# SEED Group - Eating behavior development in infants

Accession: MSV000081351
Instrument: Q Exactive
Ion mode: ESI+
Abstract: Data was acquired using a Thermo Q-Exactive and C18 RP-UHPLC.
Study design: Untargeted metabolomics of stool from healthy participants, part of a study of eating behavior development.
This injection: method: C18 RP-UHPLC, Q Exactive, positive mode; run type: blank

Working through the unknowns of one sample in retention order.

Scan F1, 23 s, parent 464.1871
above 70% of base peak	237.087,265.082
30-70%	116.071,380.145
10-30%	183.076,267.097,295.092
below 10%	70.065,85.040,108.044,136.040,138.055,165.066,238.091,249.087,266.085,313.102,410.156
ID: Fragments with one fitting formula: 138.055 C7H8NO2+, 116.071 C5H10NO2+, 85.040 C3H5N2O+, 70.065 C4H8N+. No confident formula. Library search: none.

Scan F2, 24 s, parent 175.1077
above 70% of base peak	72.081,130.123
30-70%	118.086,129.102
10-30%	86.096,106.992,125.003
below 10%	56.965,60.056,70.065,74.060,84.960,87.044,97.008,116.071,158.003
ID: [M+H]+ of C7H14N2O3; probably Gly-Val, CC(C)C(NC(=O)CN)C(=O)O or a near isomer. Likely class: Carboxylic acids and derivatives.
Peak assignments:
  m/z 70.065 C4H8N+ loss of C3H7NO3
  m/z 72.081 C4H10N+ loss of C3H5NO3
  m/z 74.060 C3H8NO+ loss of C4H7NO2
  m/z 86.096 C5H12N+ loss of C2H3NO3
  m/z 116.071 C5H10NO2+ loss of C2H5NO
  m/z 118.086 C5H12NO2+ loss of C2H3NO
  m/z 129.102 C6H13N2O+ loss of CH2O2
Possible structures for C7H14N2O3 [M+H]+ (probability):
  Gly-Val, CC(C)C(NC(=O)CN)C(=O)O (76%)
  something else (24%)

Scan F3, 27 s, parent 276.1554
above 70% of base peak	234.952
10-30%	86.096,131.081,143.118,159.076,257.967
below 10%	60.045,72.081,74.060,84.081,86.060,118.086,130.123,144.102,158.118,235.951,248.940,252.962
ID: Tentative composition C11H22N3O5+. This ion alone may not settle the call. Some main peaks are unassigned, so the spectrum may be mixed.

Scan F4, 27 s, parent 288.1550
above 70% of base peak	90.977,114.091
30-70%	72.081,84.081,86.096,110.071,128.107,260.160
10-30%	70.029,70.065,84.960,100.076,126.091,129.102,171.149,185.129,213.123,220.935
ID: C12H22N3O5+; most likely C12H21N3O5 as [M+H]+. No structure assigned.
Peak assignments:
  m/z 70.029 C3H4NO+
  m/z 70.065 C4H8N+
  m/z 72.081 C4H10N+
  m/z 84.081 C5H10N+
  m/z 86.096 C5H12N+
  m/z 100.076 C5H10NO+ loss of C7H12N2O4
  m/z 110.071 C5H8N3+ loss of C7H14O5
  m/z 114.091 C6H12NO+ loss of C6H10N2O4
  m/z 126.091 C7H12NO+ loss of C5H10N2O4
  m/z 128.107 C7H14NO+ loss of C5H8N2O4
  m/z 129.102 C6H13N2O+ loss of C6H9NO4
  m/z 171.149 C9H19N2O+ loss of C3H3NO4
  m/z 185.129 C9H17N2O2+ loss of C3H5NO3
  m/z 213.123 C10H17N2O3+ loss of C2H5NO2
  m/z 260.160 C11H22N3O4+ loss of CO

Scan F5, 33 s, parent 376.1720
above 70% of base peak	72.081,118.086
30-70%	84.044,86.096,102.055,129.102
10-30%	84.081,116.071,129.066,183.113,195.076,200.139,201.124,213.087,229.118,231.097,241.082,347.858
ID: Tentatively Glu-Glu-Val, CC(C)C(NC(=O)C(CCC(=O)O)NC(=O)C(N)CCC(=O)O)C(=O)O or a related isomer (C15H25N3O8, [M+H]+).
Peak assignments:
  m/z 72.081 C4H10N+
  m/z 84.044 C4H6NO+
  m/z 84.081 C5H10N+
  m/z 86.096 C5H12N+
  m/z 102.055 C4H8NO2+
  m/z 116.071 C5H10NO2+
  m/z 118.086 C5H12NO2+
  m/z 129.066 C5H9N2O2+
  m/z 129.102 C6H13N2O+
  m/z 183.113 C9H15N2O2+ loss of C6H11NO6
  m/z 195.076 C9H11N2O3+ loss of C6H15NO5
  m/z 200.139 C9H18N3O2+ loss of C6H8O6
  m/z 201.124 C9H17N2O3+ loss of C6H9NO5
  m/z 213.087 C9H13N2O4+ loss of C6H13NO4
  m/z 229.118 C10H17N2O4+ loss of C5H9NO4
  m/z 231.097 C9H15N2O5+ loss of C6H11NO3
  m/z 241.082 C10H13N2O5+ loss of C5H13NO3
Possible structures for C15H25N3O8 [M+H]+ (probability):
  Glu-Glu-Val, CC(C)C(NC(=O)C(CCC(=O)O)NC(=O)C(N)CCC(=O)O)C(=O)O (54%)
  Glu-Val-Glu, CC(C)C(NC(=O)C(N)CCC(=O)O)C(=O)NC(CCC(=O)O)C(=O)O (4%)
  something else (42%)

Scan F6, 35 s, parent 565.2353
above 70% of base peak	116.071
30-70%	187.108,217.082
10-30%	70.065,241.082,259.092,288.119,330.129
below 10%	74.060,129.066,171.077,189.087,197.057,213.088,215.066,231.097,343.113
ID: Fragments with one fitting formula: 116.071 C5H10NO2+, 74.060 C3H8NO+, 70.065 C4H8N+. Ranked ion formulas (unconfirmed): C22H37N4O13+, score 0.29. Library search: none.

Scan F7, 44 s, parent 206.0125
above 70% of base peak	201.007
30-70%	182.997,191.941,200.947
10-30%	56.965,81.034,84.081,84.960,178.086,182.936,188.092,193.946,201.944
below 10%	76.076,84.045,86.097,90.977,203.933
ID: Fragments with one fitting formula: 84.045 C4H6NO+, 81.034 C5H5O+. No confident formula. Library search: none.

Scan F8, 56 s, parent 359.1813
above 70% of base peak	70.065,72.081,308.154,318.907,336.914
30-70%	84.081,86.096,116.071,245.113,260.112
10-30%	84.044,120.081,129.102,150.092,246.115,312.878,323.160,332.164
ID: Precursor loses 2 H2O to 323.160. Fragments with one fitting formula: 150.092 C9H12NO+, 120.081 C8H10N+, 116.071 C5H10NO2+, 86.096 C5H12N+, 84.081 C5H10N+, 84.044 C4H6NO+, 72.081 C4H10N+, 70.065 C4H8N+. Possible markers: 120.081 (phenylalanine immonium), 86.096 (leucine or isoleucine immonium), 84.081 (lysine or pipecolate immonium). No confident formula. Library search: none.

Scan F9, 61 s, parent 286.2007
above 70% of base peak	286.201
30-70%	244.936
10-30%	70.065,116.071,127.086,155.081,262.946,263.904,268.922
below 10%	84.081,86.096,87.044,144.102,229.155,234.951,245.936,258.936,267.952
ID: Fragments with one fitting formula: 116.071 C5H10NO2+, 87.044 C4H7O2+, 86.096 C5H12N+, 84.081 C5H10N+, 70.065 C4H8N+. Possible markers: 86.096 (leucine or isoleucine immonium), 70.065 (proline immonium). No confident formula. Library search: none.

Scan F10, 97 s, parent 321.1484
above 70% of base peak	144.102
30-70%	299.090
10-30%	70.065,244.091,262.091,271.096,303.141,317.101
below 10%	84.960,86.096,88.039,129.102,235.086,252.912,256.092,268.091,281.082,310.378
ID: Fragments with one fitting formula: 144.102 C7H14NO2+, 88.039 C3H6NO2+, 86.096 C5H12N+, 70.065 C4H8N+. No confident formula. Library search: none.

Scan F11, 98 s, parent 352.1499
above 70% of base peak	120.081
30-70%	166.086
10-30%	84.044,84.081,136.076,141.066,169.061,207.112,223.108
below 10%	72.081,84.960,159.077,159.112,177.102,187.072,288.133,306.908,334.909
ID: [M+H]+ of C16H21N3O6; probably Glu-Gly-Phe, NC(CCC(=O)O)C(=O)NCC(=O)NC(Cc1ccccc1)C(=O)O or a near isomer. Likely class: Polypeptides.
Peak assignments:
  m/z 72.081 C4H10N+
  m/z 84.044 C4H6NO+
  m/z 84.081 C5H10N+
  m/z 120.081 C8H10N+
  m/z 136.076 C8H10NO+
  m/z 141.066 C6H9N2O2+
  m/z 159.077 C6H11N2O3+ loss of C10H11NO3
  m/z 159.112 C7H15N2O2+ loss of C9H7NO4
  m/z 166.086 C9H12NO2+ loss of C7H10N2O4
  m/z 169.061 C7H9N2O3+ loss of C9H13NO3
  m/z 177.102 C10H13N2O+ loss of C6H9NO5
  m/z 187.072 C7H11N2O4+ loss of C9H11NO2
  m/z 207.112 C11H15N2O2+ loss of C5H7NO4
  m/z 223.108 C11H15N2O3+ loss of C5H7NO3
  m/z 288.133 C15H18N3O3+ loss of CH2O2 + H2O
Possible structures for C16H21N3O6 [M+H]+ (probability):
  Glu-Gly-Phe, NC(CCC(=O)O)C(=O)NCC(=O)NC(Cc1ccccc1)C(=O)O (74%)
  something else (26%)

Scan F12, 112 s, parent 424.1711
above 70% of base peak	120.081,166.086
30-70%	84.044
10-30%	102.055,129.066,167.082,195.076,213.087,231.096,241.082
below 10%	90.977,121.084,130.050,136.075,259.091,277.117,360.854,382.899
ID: Tentatively Glu-Glu-Phe, NC(CCC(=O)O)C(=O)NC(CCC(=O)O)C(=O)NC(Cc1ccccc1)C(=O)O or a related isomer (C19H25N3O8, [M+H]+). Likely class: Polypeptides.
Peak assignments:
  m/z 84.044 C4H6NO+
  m/z 102.055 C4H8NO2+
  m/z 120.081 C8H10N+
  m/z 129.066 C5H9N2O2+
  m/z 166.086 C9H12NO2+
  m/z 167.082 C8H11N2O2+
  m/z 195.076 C9H11N2O3+
  m/z 213.087 C9H13N2O4+
  m/z 241.082 C10H13N2O5+ loss of C9H13NO3
  m/z 277.117 C14H17N2O4+ loss of C5H9NO4
Possible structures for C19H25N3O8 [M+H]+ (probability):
  Glu-Glu-Phe, NC(CCC(=O)O)C(=O)NC(CCC(=O)O)C(=O)NC(Cc1ccccc1)C(=O)O (68%)
  something else (32%)

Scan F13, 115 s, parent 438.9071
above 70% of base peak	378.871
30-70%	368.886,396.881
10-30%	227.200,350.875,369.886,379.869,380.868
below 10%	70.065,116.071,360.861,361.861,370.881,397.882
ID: Likely inorganic or metal-containing ion.

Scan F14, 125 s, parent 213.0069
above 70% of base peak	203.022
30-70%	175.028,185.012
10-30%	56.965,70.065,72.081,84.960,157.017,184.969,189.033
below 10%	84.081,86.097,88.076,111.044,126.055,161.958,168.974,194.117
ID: Reads as calcium adduct ion (CaC8H8NO2Na+).

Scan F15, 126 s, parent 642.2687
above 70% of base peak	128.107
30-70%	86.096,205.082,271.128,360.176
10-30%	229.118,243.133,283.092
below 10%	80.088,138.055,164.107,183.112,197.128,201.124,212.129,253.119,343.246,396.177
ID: Fragments with one fitting formula: 164.107 C10H14NO+, 86.096 C5H12N+. Possible markers: 86.096 (leucine or isoleucine immonium). No confident formula. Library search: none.

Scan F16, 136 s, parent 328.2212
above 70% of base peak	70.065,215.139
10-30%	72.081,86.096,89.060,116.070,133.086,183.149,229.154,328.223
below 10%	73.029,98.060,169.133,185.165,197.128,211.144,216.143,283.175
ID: Tentatively CCC(C)C(NC(=O)C1CCCN1C(=O)C(N)C(C)C)C(=O)O or a related isomer (C16H29N3O4, [M+H]+).
Peak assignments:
  m/z 70.065 C4H8N+
  m/z 72.081 C4H10N+
  m/z 86.096 C5H12N+
  m/z 116.070 C5H10NO2+
  m/z 169.133 C9H17N2O+ loss of C7H13NO3
  m/z 183.149 C10H19N2O+ loss of C6H11NO3
  m/z 185.165 C10H21N2O+ loss of C6H9NO3
  m/z 211.144 C11H19N2O2+ loss of C5H11NO2
  m/z 215.139 C10H19N2O3+ loss of C6H11NO
  m/z 229.154 C11H21N2O3+ loss of C5H9NO
  m/z 328.223 C16H30N3O4+ (precursor)
Possible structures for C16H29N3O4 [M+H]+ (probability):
  Ile-Pro-Val, CCC(C)C(N)C(=O)N1CCCC1C(=O)NC(C(=O)O)C(C)C (28%)
  Leu-Pro-Val, CC(C)CC(N)C(=O)N1CCCC1C(=O)NC(C(=O)O)C(C)C (10%)
  CCC(C)C(NC(=O)C1CCCN1C(=O)C(N)C(C)C)C(=O)O (3%)
  something else (59%)

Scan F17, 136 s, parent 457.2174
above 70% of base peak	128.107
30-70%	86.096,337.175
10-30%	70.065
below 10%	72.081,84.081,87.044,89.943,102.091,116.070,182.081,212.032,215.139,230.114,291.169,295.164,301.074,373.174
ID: C21H33N2O9+; most likely C21H32N2O9 as [M+H]+. No structure assigned. A better scan would help confirm this.
Peak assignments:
  m/z 70.065 C4H8N+
  m/z 72.081 C4H10N+
  m/z 84.081 C5H10N+
  m/z 86.096 C5H12N+
  m/z 87.044 C4H7O2+
  m/z 102.091 C5H12NO+
  m/z 116.070 C5H10NO2+
  m/z 128.107 C7H14NO+
  m/z 182.081 C9H12NO3+
  m/z 215.139 C10H19N2O3+
  m/z 291.169 C16H23N2O3+ loss of C5H10O6
  m/z 295.164 C15H23N2O4+ loss of C6H10O5
  m/z 337.175 C17H25N2O5+ loss of C4H8O4
  m/z 373.174 C20H25N2O5+ loss of CH8O4

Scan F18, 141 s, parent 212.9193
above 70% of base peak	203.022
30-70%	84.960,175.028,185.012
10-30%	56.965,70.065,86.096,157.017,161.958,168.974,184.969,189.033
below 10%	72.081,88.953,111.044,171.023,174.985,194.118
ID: No confident formula. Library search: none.

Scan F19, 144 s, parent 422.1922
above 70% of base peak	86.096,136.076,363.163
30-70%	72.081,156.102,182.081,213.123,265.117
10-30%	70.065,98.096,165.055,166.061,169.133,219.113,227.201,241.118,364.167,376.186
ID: Tentative composition C20H28N3O7+.
Peak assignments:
  m/z 70.065 C4H8N+
  m/z 72.081 C4H10N+
  m/z 86.096 C5H12N+
  m/z 98.096 C6H12N+
  m/z 136.076 C8H10NO+
  m/z 156.102 C8H14NO2+
  m/z 165.055 C9H9O3+
  m/z 166.061 C7H8N3O2+
  m/z 169.133 C9H17N2O+
  m/z 182.081 C9H12NO3+
  m/z 213.123 C10H17N2O3+
  m/z 219.113 C12H15N2O2+
  m/z 241.118 C11H17N2O4+ loss of C9H11NO3
  m/z 265.117 C13H17N2O4+ loss of C7H11NO3
  m/z 376.186 C19H26N3O5+ loss of CH2O2

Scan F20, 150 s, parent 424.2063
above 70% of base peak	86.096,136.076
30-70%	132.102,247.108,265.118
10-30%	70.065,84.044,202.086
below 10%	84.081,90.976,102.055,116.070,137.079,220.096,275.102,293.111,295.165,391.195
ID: Tentatively Glu-Leu-Tyr, CC(C)CC(NC(=O)C(N)CCC(=O)O)C(=O)NC(Cc1ccc(O)cc1)C(=O)O or a related isomer (C20H29N3O7, [M+H]+). Likely class: Polypeptides.
Peak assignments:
  m/z 70.065 C4H8N+
  m/z 84.044 C4H6NO+
  m/z 84.081 C5H10N+
  m/z 86.096 C5H12N+
  m/z 102.055 C4H8NO2+
  m/z 116.070 C5H10NO2+
  m/z 132.102 C6H14NO2+
  m/z 136.076 C8H10NO+
  m/z 202.086 C12H12NO2+
  m/z 220.096 C12H14NO3+
  m/z 247.108 C13H15N2O3+ loss of C7H15NO4
  m/z 265.118 C13H17N2O4+ loss of C7H13NO3
  m/z 275.102 C14H15N2O4+ loss of C6H15NO3
  m/z 295.165 C15H23N2O4+ loss of C5H7NO3

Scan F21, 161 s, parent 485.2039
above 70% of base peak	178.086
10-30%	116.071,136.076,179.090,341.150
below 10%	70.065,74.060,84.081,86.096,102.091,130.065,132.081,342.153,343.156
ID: C24H29N4O7+; most likely C24H28N4O7 as [M+H]+. No structure assigned. A better scan would help confirm this.
Peak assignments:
  m/z 70.065 C4H8N+
  m/z 74.060 C3H8NO+
  m/z 102.091 C5H12NO+
  m/z 116.071 C5H10NO2+
  m/z 130.065 C9H8N+
  m/z 132.081 C9H10N+
  m/z 136.076 C8H10NO+
  m/z 178.086 C10H12NO2+
  m/z 341.150 C19H21N2O4+ loss of C5H8N2O3

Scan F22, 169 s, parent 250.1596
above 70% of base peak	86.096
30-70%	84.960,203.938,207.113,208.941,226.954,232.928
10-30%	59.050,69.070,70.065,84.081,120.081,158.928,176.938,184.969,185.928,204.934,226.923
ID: Fragments with one fitting formula: 120.081 C8H10N+, 86.096 C5H12N+, 84.081 C5H10N+, 70.065 C4H8N+, 69.070 C5H9+, 59.050 C3H7O+. Possible markers: 86.096 (leucine or isoleucine immonium), 84.081 (lysine or pipecolate immonium). No confident formula. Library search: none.

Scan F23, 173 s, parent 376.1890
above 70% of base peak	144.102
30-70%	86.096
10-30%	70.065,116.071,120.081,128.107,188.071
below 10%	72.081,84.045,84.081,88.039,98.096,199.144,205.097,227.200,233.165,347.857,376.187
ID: Tentative composition C19H26N3O5+.
Peak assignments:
  m/z 70.065 C4H8N+
  m/z 72.081 C4H10N+
  m/z 84.045 C4H6NO+
  m/z 84.081 C5H10N+
  m/z 86.096 C5H12N+
  m/z 88.039 C3H6NO2+
  m/z 98.096 C6H12N+
  m/z 116.071 C5H10NO2+
  m/z 120.081 C8H10N+
  m/z 128.107 C7H14NO+
  m/z 144.102 C7H14NO2+
  m/z 188.071 C11H10NO2+ loss of C8H16N2O3
  m/z 199.144 C10H19N2O2+ loss of C9H7NO3
  m/z 205.097 C11H13N2O2+ loss of C8H13NO3
  m/z 233.165 C14H21N2O+ loss of C5H5NO4
  m/z 376.187 C19H26N3O5+ (precursor)

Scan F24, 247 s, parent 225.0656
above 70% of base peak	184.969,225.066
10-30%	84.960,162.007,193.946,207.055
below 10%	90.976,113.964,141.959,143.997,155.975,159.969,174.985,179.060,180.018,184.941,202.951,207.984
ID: The ion is C13H9N2O2+. A better scan would help confirm this. Some main peaks are unassigned, so the spectrum may be mixed.

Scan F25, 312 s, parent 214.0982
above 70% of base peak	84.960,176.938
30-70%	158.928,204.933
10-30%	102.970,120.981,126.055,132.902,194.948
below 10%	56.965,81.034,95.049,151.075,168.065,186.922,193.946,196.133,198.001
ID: Fragments with one fitting formula: 95.049 C6H7O+. No confident formula. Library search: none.
